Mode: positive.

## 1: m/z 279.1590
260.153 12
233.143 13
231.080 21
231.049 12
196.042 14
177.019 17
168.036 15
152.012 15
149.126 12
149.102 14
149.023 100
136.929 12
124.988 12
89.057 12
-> The ion is C16H23O4+. Much of the strong signal is not assigned to this ion. It comes off at 8.1 min.

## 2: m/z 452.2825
378.296 9
299.318 10
298.311 27
281.307 18
280.301 67 C19H38N+
273.249 11
239.117 20
203.175 12
180.032 67 C5H10NO4S+
162.021 100 C5H8NO3S+
155.007 12
138.023 22
109.100 25 C8H13+
95.086 12 C7H11+
-> Tentative composition C25H42NO4S+. A better scan would help confirm this. Confidence 0.79. It comes off at 8.1 min.
Ranked candidates for C25H41NO4S [M+H]+: CC(=O)NC(CS(=O)CC=C(C)CCC=C(C)CCC=C(C)CCC=C(C)C)C(=O)O (0.23) | none of these (0.77)

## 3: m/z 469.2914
469.291 73 C22H46O8P+ precursor
467.327 5
395.257 13 C19H40O6P+ (loss of C3H6O2)
297.277 10
230.055 4
229.046 59 C6H14O7P+
221.229 4
173.020 36 C3H10O6P+
155.010 100 C3H8O5P+
111.117 3
98.983 12
97.100 4
95.086 6 C7H11+
83.084 5
-> Tentatively the lipid LPG O-16:1 (C22H45O8P, [M+H]+). A better scan would help confirm this. Confidence 0.53. It comes off at 8.1 min.

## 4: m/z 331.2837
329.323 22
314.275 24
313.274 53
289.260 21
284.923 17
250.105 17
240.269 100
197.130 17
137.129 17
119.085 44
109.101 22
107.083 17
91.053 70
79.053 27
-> Tentative composition C19H39O4+. Much of the strong signal is not assigned to this ion. It comes off at 8.2 min.

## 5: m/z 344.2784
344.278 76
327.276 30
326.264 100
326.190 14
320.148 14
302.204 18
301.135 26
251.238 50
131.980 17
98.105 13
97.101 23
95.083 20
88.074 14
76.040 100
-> The ion is C19H38NO4+. It comes off at 8.2 min.

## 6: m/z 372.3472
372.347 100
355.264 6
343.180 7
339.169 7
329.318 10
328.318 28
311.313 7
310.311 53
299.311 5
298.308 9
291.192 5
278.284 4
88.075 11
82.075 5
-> The ion is C22H46NO3+. It comes off at 8.2 min.

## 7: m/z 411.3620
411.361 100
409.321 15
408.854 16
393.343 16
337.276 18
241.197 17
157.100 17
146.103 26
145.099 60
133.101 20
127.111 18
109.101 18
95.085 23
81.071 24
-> Tentative composition C29H47O+. A better scan would help confirm this. Much of the strong signal is not assigned to this ion. It comes off at 8.2 min.

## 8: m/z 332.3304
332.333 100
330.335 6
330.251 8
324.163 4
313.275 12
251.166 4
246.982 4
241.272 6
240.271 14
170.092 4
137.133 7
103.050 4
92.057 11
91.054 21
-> [M]+ of C23H42N; a weak lead is Benzyl-dimethyl-tetradecylammonium, CCCCCCCCCCCCCC[N+](C)(C)Cc1ccccc1 or something close to it. It comes off at 8.2 min.

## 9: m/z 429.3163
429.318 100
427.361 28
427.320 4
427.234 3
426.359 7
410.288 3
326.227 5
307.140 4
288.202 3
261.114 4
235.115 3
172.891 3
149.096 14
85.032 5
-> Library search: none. Formula: undetermined. Low-mass fragments fit 149.096 C10H13O+. It comes off at 8.3 min.

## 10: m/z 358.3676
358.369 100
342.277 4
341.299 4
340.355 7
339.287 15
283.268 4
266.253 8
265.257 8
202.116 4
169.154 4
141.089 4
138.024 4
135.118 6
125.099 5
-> Tentative composition C22H48NO2+. It comes off at 8.4 min.

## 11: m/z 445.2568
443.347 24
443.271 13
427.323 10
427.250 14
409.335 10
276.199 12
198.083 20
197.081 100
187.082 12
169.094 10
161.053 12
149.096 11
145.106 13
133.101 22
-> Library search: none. Formula: undetermined. Low-mass fragments fit 149.096 C10H13O+, 133.101 C10H13+. It comes off at 8.5 min.

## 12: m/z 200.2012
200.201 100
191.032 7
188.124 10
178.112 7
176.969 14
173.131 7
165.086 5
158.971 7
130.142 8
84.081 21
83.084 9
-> Tentative composition C12H26NO+. A better scan would help confirm this. It comes off at 8.5 min.

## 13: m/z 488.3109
488.309 100 C23H48NNaO6P+ precursor
486.396 7
486.334 7
485.315 7
447.286 8
445.269 48 C21H43NaO6P+ (loss of C2H5N)
439.722 6
427.252 9
344.307 5
295.309 5
177.098 5
176.992 9 C3H7NaO5P+
149.138 4
145.992 6
-> Tentatively the lipid LPE O-18:1 (C23H48NO6P, [M+Na]+). Confidence 0.58. It comes off at 8.6 min.

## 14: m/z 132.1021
132.101 75 C6H14NO2+ precursor
109.522 13
86.096 100 C5H12N+ (loss of CH2O2)
-> Ion C6H14NO2+, likely [M+H]+ of C6H13NO2; structure open. Likely class: Carboxylic acids and derivatives. A better scan would help confirm this. Confidence 0.86. It comes off at 8.6 min.
Ranked candidates for C6H13NO2 [M+H]+: Leucine, CC(C)CC(N)C(=O)O (0.45) | Isoleucine, CCC(C)C(N)C(=O)O (0.07) | none of these (0.48)

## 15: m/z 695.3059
695.305 59 C39H43N4O8+ precursor
605.282 3
566.273 3
565.271 8
564.270 33
563.266 100 C34H35N4O4+
563.154 3
505.255 3
504.250 11 C29H34N3O5+
503.244 5
490.237 3
489.229 6 C31H29N4O2+
445.235 6
431.223 5
-> [M+H]+ of C39H42N4O8; a weak lead is C=Cc1c(C)c2cc3[nH]c(cc4nc(cc5nc(cc1[nH]2)C(C)=C5CCC(=O)OC1OC(CO)C(O)C1O)C(CCC(=O)O)=C4C)c(C)c3C=C or something close to it. Confidence 0.51. It comes off at 8.6 min.
Ranked candidates for C39H42N4O8 [M+H]+: C=Cc1c(C)c2cc3[nH]c(cc4nc(cc5nc(cc1[nH]2)C(C)=C5CCC(=O)OC1OC(CO)C(O)C1O)C(CCC(=O)O)=C4C)c(C)c3C=C (0.41) | C=CC1=C(C)C2=CC3=NC(=CC4=NC(=CC5=NC(=CC1=N2)C(C)=C5CC)C(C)=C4CCC(=O)O)C(CCC(=O)OC1OCC(O)C(O)C1O)=C3C (in silico) (0.03) | none of these (0.56)

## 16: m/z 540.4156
540.415 100 C33H54N3O3+ precursor
524.389 13
523.388 54 C33H51N2O3+ (loss of NH3)
392.292 8
382.328 12
381.328 27 C26H41N2+
367.321 7
366.315 41 C26H40N+
364.299 10 C26H38N+
354.317 7
353.300 7
352.299 17 C25H38N+
168.080 8 C12H10N+
144.082 7
-> Ion C33H54N3O3+, likely [M+H]+ of C33H53N3O3; structure open. Confidence 0.74. It comes off at 8.6 min.

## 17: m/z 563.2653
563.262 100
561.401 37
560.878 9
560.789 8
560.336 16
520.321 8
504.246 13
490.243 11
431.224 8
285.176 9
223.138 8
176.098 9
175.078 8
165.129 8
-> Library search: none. Formula: undetermined. Mass differences fit C5H8O4 to 431.224. It comes off at 8.7 min.

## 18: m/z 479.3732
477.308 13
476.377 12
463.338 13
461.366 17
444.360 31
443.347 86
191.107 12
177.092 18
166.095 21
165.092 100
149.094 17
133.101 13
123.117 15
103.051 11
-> The ion is C29H51O5+. It comes off at 8.7 min.

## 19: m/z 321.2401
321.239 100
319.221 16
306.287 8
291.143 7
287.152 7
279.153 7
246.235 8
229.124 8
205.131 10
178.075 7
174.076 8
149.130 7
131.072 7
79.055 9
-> The ion is C18H34NaO3+. This ion alone may not settle the call. It comes off at 8.7 min.

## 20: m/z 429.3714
429.376 8 C29H49O2+ precursor
427.357 14
412.786 3
376.674 3
292.109 3
251.176 3
205.125 8
187.109 4
166.095 15
165.091 100 C10H13O2+
149.095 3
137.097 4
122.104 4
106.071 3
-> The ion is C29H49O2+. A better scan would help confirm this. Confidence 0.92. It comes off at 8.7 min.

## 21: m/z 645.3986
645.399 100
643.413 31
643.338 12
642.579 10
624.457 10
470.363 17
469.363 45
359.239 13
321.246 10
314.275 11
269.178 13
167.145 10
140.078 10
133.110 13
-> Tentative composition C35H58NaO9+. A better scan would help confirm this. It comes off at 8.8 min.

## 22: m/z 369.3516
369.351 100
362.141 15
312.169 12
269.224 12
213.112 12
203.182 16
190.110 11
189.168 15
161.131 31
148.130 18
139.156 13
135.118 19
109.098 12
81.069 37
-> Tentative composition C27H45+. A better scan would help confirm this. It comes off at 8.8 min.

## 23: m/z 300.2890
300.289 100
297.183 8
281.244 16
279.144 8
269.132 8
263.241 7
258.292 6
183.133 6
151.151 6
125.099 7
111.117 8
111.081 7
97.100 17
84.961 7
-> Tentative composition C18H38NO2+. It comes off at 8.9 min.

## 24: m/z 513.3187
510.395 5
495.306 8 C24H48O8P+ (loss of H2O)
477.296 10 C24H46O7P+ (loss of 2 H2O)
421.267 4
343.314 3
342.311 17
341.304 100 C21H41O3+
155.010 5 C3H8O5P+
104.107 2
98.984 3
-> Likely the lipid LPG 18:0 (C24H49O9P, [M+H]+). Confidence 0.75. It comes off at 8.9 min.

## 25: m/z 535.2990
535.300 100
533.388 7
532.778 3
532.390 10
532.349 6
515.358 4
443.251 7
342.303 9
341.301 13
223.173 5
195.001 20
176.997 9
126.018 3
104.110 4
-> Tentative composition C24H49NaO9P+. A better scan would help confirm this. It comes off at 8.9 min.

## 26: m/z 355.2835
355.280 26 C21H39O4+ precursor
338.277 10
337.272 54 C21H37O3+ (loss of H2O)
264.239 26
263.236 100 C18H31O+ (loss of C3H8O3)
246.228 10
245.227 44 C18H29+
179.181 13
175.147 11 C13H19+
165.162 19
149.135 12
137.132 10 C10H17+
121.102 9
95.086 9 C7H11+
-> Likely the lipid MG 18:2 (C21H38O4, [M+H]+). A better scan would help confirm this. Confidence 0.88. It comes off at 9.0 min.

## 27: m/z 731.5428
552.399 2
551.896 7
551.399 7
379.270 3
378.270 16
377.266 100 C21H38NaO4+
375.260 3
374.756 8
374.257 16
337.201 3
277.151 2
184.077 2
-> Tentative composition C42H76NaO8+. A better scan would help confirm this. Confidence 0.85. It comes off at 9.0 min.

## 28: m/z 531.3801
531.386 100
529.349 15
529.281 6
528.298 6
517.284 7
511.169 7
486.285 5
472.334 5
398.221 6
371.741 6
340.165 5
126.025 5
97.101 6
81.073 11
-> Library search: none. Formula: undetermined. Low-mass fragments fit 97.101 C7H13+. It comes off at 9.0 min.

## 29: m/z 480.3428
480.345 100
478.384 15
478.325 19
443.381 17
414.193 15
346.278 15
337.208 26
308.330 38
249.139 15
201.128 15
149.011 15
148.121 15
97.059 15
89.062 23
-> Tentative composition C24H51NO6P+. A better scan would help confirm this. It comes off at 9.1 min.

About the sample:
Organism: Mus musculus
MS platform: maXis
Antibiotics: none
Health: FVB NASH driven HCC, CD8ko
Extract: ethanol-water (9:1)
Material: feces
Time: 4 months
Method: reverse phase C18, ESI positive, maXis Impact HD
Strain: FVB
Genotype: Cd8a knockout
Treatment: high-fat diet
Dataset: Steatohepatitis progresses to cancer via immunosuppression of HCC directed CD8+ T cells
